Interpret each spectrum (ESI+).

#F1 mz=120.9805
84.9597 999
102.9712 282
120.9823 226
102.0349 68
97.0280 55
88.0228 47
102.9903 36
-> Reads as calcium adduct ion (CaCH5O4+). This scan alone may not settle the call. Estimated probability 0.78. RT 252 s.

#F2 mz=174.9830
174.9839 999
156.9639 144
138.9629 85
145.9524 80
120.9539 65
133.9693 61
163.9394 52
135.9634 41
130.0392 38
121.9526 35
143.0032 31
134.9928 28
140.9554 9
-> Reads as inorganic or metal-containing ion. This scan alone may not settle the call. Estimated probability 0.78. RT 254 s.

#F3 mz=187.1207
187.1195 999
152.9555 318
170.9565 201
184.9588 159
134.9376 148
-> Ion formula C10H16N2Na+; adduct and structure open. This ion alone may not settle the call. RT 256 s.

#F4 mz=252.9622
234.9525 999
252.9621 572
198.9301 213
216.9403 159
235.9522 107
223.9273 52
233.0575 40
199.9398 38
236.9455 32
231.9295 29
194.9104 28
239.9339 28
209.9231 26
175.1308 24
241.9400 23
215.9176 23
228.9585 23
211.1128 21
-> Reads as inorganic or metal-containing ion. Estimated probability 0.80. RT 258 s.

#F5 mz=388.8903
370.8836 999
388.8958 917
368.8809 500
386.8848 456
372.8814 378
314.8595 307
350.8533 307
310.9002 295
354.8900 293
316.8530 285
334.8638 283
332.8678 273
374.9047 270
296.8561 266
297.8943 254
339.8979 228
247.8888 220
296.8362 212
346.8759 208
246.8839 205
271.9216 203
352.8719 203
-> Precursor loses HF to 368.8809, 2 H2O to 352.8719. RT 260 s.

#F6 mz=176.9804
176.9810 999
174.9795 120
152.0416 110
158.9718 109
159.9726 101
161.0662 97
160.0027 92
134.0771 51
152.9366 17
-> Ion formula probably C6H2NaO5+. This ion alone may not settle the call. RT 261 s.

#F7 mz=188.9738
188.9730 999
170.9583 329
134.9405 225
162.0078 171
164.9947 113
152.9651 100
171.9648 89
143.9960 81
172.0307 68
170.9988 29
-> Reads as inorganic or metal-containing ion. This scan alone may not settle the call. Estimated probability 0.74. RT 264 s.

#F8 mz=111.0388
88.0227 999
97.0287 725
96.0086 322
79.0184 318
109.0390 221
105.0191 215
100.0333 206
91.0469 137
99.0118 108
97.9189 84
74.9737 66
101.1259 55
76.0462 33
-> No confident match or formula. RT 268 s.

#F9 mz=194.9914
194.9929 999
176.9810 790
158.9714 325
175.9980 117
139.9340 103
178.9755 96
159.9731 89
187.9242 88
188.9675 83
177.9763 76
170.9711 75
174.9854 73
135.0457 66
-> Precursor loses H2O to 176.9810, 2 H2O to 158.9714. RT 269 s.

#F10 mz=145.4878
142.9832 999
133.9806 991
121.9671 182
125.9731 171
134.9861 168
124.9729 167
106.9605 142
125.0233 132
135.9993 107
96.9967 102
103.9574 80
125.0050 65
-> Reads as inorganic or metal-containing ion. Estimated probability 0.80. RT 272 s.

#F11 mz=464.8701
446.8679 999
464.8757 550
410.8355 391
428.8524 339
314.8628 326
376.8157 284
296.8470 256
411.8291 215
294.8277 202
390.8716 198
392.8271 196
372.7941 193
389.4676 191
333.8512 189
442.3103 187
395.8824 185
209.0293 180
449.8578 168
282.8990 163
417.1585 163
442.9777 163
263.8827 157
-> Precursor loses 2 H2O to 428.8524, 3 H2O to 410.8355, C2H2O3 to 390.8716. RT 272 s.

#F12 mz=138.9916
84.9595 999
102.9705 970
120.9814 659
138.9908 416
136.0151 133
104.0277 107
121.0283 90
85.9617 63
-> Reads as calcium adduct ion (CaCH7O5+). Estimated probability 0.79. RT 273 s.

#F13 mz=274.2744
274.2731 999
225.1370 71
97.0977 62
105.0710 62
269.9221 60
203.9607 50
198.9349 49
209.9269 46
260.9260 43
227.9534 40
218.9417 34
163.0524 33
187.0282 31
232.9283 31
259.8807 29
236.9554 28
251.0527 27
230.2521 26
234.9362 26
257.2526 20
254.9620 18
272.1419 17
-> Ion formula probably C16H36NO2+. This scan alone may not settle the call. RT 281 s.

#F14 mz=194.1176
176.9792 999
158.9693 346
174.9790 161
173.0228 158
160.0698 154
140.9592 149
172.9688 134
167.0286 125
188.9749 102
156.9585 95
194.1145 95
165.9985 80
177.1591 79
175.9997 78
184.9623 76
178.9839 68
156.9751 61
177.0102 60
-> Ion formula probably C11H16NO2+. This scan alone may not settle the call. Some main peaks are unassigned, so the spectrum may be mixed. RT 285 s.

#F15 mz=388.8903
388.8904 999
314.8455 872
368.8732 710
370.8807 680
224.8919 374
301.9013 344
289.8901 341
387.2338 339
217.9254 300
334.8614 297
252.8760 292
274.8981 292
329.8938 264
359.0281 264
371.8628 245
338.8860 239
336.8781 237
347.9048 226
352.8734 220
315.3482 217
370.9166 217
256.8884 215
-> Precursor loses NH3 to 371.8628, H2O to 370.8807, 3 H2O to 334.8614. RT 291 s.

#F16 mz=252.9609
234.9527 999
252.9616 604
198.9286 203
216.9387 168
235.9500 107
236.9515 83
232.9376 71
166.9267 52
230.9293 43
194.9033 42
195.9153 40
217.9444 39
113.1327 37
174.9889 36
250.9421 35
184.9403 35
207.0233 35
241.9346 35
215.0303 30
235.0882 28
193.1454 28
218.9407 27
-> Reads as inorganic or metal-containing ion. Estimated probability 0.80. RT 293 s.

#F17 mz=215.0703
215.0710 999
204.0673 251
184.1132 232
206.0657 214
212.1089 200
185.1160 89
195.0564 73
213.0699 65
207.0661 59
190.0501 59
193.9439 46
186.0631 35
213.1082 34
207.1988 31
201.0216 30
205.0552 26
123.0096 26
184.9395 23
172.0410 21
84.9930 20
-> Reads as calcium adduct ion (CaC8H14N3Na+). Estimated probability 0.57. RT 301 s.

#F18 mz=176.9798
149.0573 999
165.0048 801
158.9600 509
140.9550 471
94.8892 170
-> Reads as inorganic or metal-containing ion. This scan alone may not settle the call. Estimated probability 0.64. RT 304 s.

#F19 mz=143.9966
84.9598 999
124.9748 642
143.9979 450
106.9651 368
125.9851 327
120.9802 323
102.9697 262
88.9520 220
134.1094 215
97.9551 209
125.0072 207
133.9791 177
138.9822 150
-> Reads as inorganic or metal-containing ion. Estimated probability 0.80. RT 306 s.

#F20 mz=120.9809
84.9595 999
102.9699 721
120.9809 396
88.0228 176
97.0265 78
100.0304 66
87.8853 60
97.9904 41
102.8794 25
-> Reads as inorganic or metal-containing ion. This scan alone may not settle the call. Estimated probability 0.73. RT 309 s.

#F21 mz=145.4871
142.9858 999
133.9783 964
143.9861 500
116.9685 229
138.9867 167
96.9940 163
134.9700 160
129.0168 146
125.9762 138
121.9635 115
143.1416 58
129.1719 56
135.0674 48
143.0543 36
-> Reads as inorganic or metal-containing ion. Estimated probability 0.80. RT 309 s.

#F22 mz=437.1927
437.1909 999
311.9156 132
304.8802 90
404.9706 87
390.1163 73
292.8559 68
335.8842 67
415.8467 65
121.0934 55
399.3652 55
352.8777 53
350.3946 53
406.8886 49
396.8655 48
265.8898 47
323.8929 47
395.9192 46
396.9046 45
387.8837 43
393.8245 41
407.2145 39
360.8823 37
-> Ion formula probably C24H30NaO6+. This ion alone may not settle the call. RT 313 s.

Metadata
Mass spectrometer: maXis
Method: C18 reverse phase, ESI positive, maXis
Run type: pooled QC
Dataset: Shiseido skin samples
Accession: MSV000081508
